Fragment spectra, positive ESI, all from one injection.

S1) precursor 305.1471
{68.8831 = 3, 71.0570 = 5, 73.0450 = 9, 87.9611 = 3, 89.0130 = 7, 99.0180 = 100 <C3H3N2O2+>, 100.9790 = 4, 113.1340 = 14, 120.9580 = 6, 144.1210 = 4, 151.0201 = 4, 153.0391 = 5, 164.0750 = 9, 165.0450 = 5, 168.0240 = 3, 170.9621 = 13, 173.1710 = 5, 181.9670 = 3, 187.0620 = 3, 192.9751 = 4, 194.0010 = 3, 201.2510 = 3, 237.0750 = 4, 253.0800 = 3, 259.9640 = 4, 278.0240 = 6, 288.1140 = 14, 289.0470 = 3}
Best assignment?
Tentative composition C14H22N2NaO4+. A better scan would help confirm this. Observed at 3527 s.

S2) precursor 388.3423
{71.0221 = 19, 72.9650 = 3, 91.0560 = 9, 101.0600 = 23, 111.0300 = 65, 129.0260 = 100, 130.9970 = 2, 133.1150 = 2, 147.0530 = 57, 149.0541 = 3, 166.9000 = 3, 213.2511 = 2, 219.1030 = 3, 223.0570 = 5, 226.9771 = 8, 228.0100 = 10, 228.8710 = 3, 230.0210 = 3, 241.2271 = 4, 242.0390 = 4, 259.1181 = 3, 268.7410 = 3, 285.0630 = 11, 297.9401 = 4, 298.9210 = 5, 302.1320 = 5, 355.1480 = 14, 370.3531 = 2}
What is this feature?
Tentative composition C22H46NO4+. A better scan would help confirm this. Some main peaks are unassigned, so the spectrum may be mixed. Observed at 3527 s.

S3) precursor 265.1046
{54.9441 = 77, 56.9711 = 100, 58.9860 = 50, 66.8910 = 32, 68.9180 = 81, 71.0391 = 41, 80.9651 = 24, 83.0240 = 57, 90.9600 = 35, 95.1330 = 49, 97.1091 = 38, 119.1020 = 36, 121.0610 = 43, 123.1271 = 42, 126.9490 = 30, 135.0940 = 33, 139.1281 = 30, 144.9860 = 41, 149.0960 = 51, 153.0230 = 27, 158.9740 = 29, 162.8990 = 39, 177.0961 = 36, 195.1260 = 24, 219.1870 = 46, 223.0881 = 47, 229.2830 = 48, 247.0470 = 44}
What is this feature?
Tentative composition C12H18NaO5+. This ion alone may not settle the call. Some main peaks are unassigned, so the spectrum may be mixed. Observed at 3528 s.

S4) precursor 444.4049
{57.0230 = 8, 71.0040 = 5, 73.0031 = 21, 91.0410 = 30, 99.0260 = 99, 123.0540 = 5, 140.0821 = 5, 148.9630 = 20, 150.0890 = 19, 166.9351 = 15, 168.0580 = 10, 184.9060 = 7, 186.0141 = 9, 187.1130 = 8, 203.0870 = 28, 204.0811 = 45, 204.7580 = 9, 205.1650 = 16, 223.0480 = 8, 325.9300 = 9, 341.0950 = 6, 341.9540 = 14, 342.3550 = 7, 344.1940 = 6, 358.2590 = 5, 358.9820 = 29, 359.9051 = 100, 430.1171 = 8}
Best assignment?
The ion is C26H54NO4+. A better scan would help confirm this. Some main peaks are unassigned, so the spectrum may be mixed. Observed at 3528 s.

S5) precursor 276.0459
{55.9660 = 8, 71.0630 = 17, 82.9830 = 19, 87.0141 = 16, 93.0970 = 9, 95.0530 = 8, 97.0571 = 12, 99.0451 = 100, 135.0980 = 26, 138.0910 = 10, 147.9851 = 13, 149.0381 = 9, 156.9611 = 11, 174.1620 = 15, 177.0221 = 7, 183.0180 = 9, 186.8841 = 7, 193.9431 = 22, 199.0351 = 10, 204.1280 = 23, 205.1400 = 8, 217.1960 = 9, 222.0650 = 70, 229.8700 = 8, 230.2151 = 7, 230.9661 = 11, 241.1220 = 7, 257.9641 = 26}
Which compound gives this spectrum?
Formula: undetermined. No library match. Observed at 3528 s.

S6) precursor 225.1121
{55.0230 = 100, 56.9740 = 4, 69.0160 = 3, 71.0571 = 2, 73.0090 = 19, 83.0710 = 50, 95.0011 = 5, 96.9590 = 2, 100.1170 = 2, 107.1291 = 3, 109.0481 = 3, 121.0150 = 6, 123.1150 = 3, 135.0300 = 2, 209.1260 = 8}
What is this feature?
The ion is C12H17O4+. A better scan would help confirm this. Some main peaks are unassigned, so the spectrum may be mixed. Observed at 3528 s.

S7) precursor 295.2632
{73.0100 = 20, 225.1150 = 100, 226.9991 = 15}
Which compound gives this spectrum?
Tentative composition C19H35O2+. Some main peaks are unassigned, so the spectrum may be mixed. Observed at 3528 s.

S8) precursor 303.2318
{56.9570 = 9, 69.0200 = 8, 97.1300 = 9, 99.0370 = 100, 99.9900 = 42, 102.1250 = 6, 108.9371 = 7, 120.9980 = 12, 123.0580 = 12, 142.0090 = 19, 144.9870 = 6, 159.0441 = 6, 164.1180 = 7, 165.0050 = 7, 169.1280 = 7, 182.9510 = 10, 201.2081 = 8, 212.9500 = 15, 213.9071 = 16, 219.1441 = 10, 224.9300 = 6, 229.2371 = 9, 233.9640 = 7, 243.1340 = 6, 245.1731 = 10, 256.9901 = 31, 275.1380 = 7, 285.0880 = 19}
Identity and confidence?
Tentative composition C20H31O2+. Some main peaks are unassigned, so the spectrum may be mixed. Observed at 3528 s.

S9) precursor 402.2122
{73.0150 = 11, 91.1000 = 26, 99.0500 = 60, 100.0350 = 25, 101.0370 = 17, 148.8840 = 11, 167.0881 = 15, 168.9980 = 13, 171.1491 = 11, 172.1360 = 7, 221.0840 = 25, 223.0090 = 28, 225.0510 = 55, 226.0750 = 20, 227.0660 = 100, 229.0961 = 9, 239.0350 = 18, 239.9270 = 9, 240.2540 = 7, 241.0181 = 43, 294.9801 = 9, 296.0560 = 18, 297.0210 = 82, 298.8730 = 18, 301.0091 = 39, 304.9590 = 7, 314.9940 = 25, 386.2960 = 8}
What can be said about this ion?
Reads as siloxane background ion. A better scan would help confirm this. Observed at 3528 s.

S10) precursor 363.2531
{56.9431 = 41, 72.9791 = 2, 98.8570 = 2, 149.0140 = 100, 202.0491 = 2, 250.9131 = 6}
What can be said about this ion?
The ion is C22H35O4+. A better scan would help confirm this. Some main peaks are unassigned, so the spectrum may be mixed. Observed at 3528 s.

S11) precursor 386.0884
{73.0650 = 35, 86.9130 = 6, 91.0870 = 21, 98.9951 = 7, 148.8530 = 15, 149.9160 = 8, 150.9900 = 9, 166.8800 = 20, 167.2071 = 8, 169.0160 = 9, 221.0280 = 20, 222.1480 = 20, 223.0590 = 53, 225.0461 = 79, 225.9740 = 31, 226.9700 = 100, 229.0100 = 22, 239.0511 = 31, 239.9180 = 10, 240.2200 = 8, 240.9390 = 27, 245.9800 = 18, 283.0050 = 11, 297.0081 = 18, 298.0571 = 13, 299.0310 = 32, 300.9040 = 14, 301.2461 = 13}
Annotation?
Formula candidates: C16H16F3N3O3P+ 0.11. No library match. Observed at 3528 s.

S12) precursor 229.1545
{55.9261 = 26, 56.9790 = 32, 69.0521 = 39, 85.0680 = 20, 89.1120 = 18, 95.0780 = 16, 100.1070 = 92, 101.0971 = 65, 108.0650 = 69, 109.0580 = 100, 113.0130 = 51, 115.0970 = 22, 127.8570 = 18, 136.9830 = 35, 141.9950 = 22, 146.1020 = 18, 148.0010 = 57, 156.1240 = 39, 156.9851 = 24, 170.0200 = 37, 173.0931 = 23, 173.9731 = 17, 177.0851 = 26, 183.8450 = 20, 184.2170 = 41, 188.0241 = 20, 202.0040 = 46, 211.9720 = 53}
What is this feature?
Tentative composition C11H21N2O3+. A better scan would help confirm this. Some main peaks are unassigned, so the spectrum may be mixed. Observed at 3528 s.

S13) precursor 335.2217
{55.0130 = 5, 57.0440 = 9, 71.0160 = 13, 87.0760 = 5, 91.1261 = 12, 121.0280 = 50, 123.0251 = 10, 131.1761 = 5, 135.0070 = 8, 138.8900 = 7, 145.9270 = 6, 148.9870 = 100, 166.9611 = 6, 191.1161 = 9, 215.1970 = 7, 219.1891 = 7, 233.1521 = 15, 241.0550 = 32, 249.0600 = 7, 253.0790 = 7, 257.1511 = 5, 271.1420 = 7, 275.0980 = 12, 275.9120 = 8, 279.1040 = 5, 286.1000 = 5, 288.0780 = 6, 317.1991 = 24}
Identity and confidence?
Tentative composition C20H31O4+. Observed at 3529 s.

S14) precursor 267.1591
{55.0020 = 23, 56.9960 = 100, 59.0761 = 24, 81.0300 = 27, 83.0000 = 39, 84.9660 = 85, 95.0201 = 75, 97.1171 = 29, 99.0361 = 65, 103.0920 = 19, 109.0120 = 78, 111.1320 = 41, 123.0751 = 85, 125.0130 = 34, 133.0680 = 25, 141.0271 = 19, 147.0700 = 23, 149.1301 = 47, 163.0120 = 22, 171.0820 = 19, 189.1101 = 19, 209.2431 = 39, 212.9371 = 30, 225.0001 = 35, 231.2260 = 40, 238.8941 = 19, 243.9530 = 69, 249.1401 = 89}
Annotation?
Tentative composition C15H23O4+. Some main peaks are unassigned, so the spectrum may be mixed. Observed at 3529 s.

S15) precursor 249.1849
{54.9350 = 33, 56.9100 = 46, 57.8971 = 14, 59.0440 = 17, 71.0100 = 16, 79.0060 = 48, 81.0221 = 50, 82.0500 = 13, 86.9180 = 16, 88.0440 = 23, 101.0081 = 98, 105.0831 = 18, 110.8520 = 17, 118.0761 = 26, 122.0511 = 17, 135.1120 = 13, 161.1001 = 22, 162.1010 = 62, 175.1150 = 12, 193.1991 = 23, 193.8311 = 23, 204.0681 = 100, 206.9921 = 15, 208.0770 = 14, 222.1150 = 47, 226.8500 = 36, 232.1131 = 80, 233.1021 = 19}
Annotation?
Tentative composition C16H25O2+. The call may need more than this one scan. Some main peaks are unassigned, so the spectrum may be mixed. Observed at 3529 s.

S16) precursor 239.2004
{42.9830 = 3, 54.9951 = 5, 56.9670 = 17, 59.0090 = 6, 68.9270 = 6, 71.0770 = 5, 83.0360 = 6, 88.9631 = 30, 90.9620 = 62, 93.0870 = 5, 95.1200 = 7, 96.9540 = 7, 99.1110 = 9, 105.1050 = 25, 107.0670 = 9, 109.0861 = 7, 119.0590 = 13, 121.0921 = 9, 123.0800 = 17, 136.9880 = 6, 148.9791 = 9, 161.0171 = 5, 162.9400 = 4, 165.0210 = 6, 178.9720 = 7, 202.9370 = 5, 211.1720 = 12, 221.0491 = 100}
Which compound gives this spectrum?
Tentative composition C15H27O2+. Some main peaks are unassigned, so the spectrum may be mixed. Observed at 3529 s.

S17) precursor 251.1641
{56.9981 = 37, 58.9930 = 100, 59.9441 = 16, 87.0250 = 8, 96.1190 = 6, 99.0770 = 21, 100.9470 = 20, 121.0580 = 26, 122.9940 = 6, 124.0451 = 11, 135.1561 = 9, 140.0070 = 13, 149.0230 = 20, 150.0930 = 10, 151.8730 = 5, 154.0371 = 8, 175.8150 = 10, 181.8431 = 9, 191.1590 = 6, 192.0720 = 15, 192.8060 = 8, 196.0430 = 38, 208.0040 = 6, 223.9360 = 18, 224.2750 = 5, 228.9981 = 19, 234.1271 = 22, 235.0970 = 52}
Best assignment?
Tentative composition C15H23O3+. Some main peaks are unassigned, so the spectrum may be mixed. Observed at 3529 s.

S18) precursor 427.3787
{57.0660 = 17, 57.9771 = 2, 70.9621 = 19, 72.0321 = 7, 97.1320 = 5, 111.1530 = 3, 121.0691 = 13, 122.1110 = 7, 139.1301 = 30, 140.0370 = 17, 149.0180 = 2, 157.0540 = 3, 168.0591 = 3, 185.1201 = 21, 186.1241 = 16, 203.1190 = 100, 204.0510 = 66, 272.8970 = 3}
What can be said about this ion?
The ion is C26H51O4+. A better scan would help confirm this. Some main peaks are unassigned, so the spectrum may be mixed. Observed at 3529 s.

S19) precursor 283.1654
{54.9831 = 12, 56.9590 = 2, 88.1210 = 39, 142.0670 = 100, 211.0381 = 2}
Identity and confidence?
Tentative composition C14H23N2O4+. A better scan would help confirm this. Some main peaks are unassigned, so the spectrum may be mixed. Observed at 3529 s.

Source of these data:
Species: Homo sapiens
MS platform: Orbitrap Eclipse
Run details: method: MS/MS in quadrupole linear ion trap; material: plasma (NIST SRM 1950 reference material)
Project: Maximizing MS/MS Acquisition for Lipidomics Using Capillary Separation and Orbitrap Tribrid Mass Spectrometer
